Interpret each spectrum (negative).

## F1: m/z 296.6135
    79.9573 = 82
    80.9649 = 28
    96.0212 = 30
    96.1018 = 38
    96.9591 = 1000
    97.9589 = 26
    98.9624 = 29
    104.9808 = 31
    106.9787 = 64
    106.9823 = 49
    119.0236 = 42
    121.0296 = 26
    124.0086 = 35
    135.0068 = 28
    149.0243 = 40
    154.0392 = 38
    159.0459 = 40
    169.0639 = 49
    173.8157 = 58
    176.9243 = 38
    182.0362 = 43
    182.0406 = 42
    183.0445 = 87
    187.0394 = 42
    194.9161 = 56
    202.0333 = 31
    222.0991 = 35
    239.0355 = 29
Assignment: Reads as multiply charged ion. Another ion of the same compound would help confirm this. tR 7.7 min. CE 45.

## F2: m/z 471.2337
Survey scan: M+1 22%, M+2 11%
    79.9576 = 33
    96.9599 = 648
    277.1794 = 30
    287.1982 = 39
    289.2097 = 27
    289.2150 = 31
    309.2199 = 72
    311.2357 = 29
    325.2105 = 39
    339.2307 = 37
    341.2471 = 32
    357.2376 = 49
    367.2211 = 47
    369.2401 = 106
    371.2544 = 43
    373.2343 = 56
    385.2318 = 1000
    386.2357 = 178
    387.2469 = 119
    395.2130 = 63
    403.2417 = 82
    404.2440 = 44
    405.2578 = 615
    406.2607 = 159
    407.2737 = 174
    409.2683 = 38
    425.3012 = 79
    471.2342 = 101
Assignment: Neutral losses: C3H2O3 to 385.2318. Formula candidates: C26H35N2O4S-, score 0.13. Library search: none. tR 7.9 min. CE 45.

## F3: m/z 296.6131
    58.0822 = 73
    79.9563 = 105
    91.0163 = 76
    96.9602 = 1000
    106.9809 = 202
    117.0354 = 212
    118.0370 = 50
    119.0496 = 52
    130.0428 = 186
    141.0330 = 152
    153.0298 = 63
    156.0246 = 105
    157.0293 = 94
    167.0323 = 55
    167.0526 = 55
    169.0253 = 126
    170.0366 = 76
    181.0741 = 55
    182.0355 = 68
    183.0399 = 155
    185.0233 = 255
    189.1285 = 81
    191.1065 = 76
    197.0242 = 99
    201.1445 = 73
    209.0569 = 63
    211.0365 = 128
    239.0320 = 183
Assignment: Reads as multiply charged ion. Another ion of the same compound would help confirm this. tR 8.0 min. CE 45.

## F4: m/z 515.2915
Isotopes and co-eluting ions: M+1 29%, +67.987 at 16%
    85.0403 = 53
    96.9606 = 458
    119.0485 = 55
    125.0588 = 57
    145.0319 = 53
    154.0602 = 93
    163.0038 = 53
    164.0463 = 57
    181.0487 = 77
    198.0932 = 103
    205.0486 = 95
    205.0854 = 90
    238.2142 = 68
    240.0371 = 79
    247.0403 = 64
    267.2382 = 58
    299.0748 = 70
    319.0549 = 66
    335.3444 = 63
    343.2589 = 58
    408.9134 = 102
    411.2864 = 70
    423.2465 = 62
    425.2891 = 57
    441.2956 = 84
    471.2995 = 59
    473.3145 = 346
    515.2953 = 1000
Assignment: Neutral losses: CO2 to 471.2995. Small ions: 85.0403 C3H5N2O-. No confident formula. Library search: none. tR 8.0 min. CE 45.

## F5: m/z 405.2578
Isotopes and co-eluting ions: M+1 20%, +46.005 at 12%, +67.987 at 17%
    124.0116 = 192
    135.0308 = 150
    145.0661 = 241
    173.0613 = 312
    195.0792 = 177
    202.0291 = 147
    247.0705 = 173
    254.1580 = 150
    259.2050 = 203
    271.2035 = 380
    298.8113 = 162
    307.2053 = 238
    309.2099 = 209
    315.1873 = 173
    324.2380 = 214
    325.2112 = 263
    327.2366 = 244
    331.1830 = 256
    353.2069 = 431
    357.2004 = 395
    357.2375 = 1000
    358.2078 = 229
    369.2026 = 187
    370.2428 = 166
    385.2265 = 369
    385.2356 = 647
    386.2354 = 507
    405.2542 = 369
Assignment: Tentative composition C24H38O3P-. May be an in-source fragment. tR 8.1 min. CE 45.

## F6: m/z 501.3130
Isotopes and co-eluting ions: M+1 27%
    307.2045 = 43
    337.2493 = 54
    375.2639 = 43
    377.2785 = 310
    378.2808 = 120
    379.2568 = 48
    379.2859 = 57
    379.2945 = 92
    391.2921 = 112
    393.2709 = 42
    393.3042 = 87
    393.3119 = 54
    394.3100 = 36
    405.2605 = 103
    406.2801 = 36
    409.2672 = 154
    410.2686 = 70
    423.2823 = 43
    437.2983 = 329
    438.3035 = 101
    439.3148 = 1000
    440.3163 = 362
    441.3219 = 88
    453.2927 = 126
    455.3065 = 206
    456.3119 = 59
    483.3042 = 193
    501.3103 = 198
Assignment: Neutral losses: H2O to 483.3042, CH2O2 to 455.3065, CH2O2 + H2O to 437.2983. Formula candidates: C29H45N2O3S-, score 0.10. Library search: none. tR 8.1 min. CE 45.

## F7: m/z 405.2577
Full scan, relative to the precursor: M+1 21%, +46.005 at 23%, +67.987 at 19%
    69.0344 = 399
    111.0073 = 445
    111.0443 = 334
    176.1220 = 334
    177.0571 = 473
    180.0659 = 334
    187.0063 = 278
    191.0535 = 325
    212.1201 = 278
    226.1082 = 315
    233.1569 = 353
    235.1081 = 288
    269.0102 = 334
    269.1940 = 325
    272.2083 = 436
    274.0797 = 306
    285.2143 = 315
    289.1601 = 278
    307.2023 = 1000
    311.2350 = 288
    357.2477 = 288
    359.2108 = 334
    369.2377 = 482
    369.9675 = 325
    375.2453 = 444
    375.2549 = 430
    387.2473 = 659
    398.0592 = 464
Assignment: Neutral losses: H2O to 387.2473, CH2O to 375.2453, 2 H2O to 369.2377. No confident formula. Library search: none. tR 8.2 min. CE 45.

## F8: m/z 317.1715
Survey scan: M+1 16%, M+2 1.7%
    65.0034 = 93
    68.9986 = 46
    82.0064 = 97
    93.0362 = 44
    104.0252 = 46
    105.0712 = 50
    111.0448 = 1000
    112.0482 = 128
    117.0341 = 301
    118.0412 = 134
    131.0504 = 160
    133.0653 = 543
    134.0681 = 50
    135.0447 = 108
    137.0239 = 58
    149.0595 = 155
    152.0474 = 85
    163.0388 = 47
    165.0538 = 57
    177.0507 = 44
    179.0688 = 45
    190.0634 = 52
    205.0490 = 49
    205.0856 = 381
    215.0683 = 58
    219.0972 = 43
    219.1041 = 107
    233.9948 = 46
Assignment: Formula candidates: C14H25N2O6-, score 0.50. The first would be C14H26N2O6 as [M-H]-. Assuming C14H25N2O6-: fragment formulas: 219.1041 C13H15O3-, 219.0972 C8H15N2O5-, 215.0683 C8H11N2O5-, 205.0856 C12H13O3-, 179.0688 C5H11N2O5-, 177.0507 C5H9N2O5-, 163.0388 C9H7O3-, 149.0595 C9H9O2-, 137.0239 C7H5O3-, 135.0447 C8H7O2-, 133.0653 C9H9O-, 131.0504 C9H7O-, 117.0341 C8H5O-, 111.0448 C6H7O2-, 105.0712 C8H9-, 68.9986 C3HO2-, 65.0034 C4HO-. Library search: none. tR 8.2 min. CE 45.

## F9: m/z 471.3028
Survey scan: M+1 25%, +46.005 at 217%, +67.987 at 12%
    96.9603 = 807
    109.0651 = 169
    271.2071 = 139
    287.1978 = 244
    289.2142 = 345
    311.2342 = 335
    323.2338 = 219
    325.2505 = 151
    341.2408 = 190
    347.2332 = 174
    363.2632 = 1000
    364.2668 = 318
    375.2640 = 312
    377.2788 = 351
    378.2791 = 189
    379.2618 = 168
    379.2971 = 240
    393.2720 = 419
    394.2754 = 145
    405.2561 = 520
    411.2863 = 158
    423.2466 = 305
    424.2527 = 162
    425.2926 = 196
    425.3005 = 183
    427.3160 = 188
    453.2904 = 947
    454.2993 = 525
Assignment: Neutral losses: H2O to 453.2904, CO2 to 427.3160. No confident formula. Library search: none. tR 8.3 min. CE 45.

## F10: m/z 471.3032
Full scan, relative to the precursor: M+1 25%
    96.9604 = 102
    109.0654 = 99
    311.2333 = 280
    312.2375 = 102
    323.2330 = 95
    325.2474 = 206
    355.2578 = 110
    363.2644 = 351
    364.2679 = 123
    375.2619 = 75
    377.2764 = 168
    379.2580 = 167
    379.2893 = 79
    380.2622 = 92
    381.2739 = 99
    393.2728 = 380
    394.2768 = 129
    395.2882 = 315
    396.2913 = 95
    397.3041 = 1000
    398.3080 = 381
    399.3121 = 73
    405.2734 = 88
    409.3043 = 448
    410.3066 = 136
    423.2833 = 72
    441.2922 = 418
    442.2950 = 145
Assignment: Neutral losses: CH2O to 441.2922, C2H2O3 to 397.3041, C6H10O4 to 325.2474. No confident formula. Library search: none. tR 8.5 min. CE 45.

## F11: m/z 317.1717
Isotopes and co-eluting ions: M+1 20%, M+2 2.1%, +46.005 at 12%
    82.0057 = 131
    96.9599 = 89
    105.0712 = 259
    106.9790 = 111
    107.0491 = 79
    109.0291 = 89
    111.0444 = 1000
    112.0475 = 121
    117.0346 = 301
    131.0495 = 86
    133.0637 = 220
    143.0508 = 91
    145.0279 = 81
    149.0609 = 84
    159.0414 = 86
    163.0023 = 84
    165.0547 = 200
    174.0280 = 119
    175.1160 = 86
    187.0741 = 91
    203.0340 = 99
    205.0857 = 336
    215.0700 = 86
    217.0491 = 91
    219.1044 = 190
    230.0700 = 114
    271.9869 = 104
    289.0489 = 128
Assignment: Small ions: 105.0712 C8H9-. Formula candidates: C14H25N2O6-, score 0.40. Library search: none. tR 8.5 min. CE 45.

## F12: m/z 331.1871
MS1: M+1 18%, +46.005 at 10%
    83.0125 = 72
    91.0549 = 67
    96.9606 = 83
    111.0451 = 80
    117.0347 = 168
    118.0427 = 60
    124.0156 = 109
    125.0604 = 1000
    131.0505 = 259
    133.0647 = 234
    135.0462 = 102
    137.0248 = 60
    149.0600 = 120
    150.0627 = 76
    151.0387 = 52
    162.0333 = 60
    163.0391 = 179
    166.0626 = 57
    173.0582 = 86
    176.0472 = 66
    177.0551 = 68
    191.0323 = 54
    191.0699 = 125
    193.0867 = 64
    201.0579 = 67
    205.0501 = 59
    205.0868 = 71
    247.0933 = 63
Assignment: Formula candidates: C15H27N2O6-, score 0.51. The first would be C15H28N2O6 as [M-H]-. Assuming C15H27N2O6-: fragment formulas: 247.0933 C9H15N2O6-, 205.0868 C12H13O3-, 191.0323 C5H7N2O6-, 177.0551 C10H9O3-, 173.0582 C6H9N2O4-, 163.0391 C9H7O3-, 151.0387 C8H7O3-, 149.0600 C9H9O2-, 137.0248 C7H5O3-, 135.0462 C8H7O2-, 133.0647 C9H9O-, 131.0505 C9H7O-, 125.0604 C7H9O2-, 117.0347 C8H5O-, 111.0451 C6H7O2-, 91.0549 C7H7-, 83.0125 C4H3O2-. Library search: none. tR 8.6 min. CE 45.

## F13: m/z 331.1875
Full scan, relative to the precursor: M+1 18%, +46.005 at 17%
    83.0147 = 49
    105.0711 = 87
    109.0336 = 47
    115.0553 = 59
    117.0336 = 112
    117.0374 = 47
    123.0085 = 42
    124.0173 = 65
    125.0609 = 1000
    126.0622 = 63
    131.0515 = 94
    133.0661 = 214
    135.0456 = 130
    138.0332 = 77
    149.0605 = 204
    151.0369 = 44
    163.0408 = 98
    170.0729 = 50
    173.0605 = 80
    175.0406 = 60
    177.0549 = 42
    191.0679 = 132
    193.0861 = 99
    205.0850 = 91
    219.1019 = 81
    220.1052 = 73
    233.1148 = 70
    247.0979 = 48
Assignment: Formula candidates: C15H27N2O6-, score 0.54. The first would be C15H28N2O6 as [M-H]-. Assuming C15H27N2O6-: assigned ions: 233.1148 C9H17N2O5-, 219.1019 C13H15O3-, 205.0850 C7H13N2O5-, 191.0679 C6H11N2O5-, 177.0549 C10H9O3-, 175.0406 C10H7O3-, 173.0605 C11H9O2-, 163.0408 C9H7O3-, 151.0369 C3H7N2O5-, 149.0605 C9H9O2-, 135.0456 C8H7O2-, 133.0661 C9H9O-, 131.0515 C9H7O-, 125.0609 C7H9O2-, 117.0336 C8H5O-, 115.0553 C9H7-, 105.0711 C8H9-, 83.0147 C4H3O2-. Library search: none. tR 8.7 min. CE 45.

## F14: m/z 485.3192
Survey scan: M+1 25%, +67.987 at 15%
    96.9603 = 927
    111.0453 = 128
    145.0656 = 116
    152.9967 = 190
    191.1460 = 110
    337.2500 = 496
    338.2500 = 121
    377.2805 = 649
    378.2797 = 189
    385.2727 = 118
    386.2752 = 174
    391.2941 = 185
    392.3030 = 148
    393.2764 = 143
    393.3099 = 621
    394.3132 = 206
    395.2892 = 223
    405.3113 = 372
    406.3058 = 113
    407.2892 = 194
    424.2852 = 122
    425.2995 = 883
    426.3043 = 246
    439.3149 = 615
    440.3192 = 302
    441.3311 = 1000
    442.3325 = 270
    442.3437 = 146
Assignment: Neutral losses: CO2 to 441.3311, CH2O2 to 439.3149, C2H4O2 to 425.2995. No confident formula. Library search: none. tR 8.9 min. CE 45.

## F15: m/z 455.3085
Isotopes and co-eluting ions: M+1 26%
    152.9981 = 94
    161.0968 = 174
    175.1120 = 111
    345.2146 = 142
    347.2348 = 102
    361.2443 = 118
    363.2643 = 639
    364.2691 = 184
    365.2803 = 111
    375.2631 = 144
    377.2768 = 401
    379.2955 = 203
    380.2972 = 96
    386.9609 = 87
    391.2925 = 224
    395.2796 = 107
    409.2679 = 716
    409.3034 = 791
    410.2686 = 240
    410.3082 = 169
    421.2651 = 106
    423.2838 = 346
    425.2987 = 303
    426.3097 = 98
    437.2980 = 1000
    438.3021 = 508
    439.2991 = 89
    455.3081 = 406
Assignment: Neutral losses: H2O to 437.2980, CH4O to 423.2838, CH2O2 to 409.3034, C2H6O to 409.2679. No confident formula. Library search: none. tR 9.1 min. CE 45.

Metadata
Instrument: Waters SYNAPT G2-S
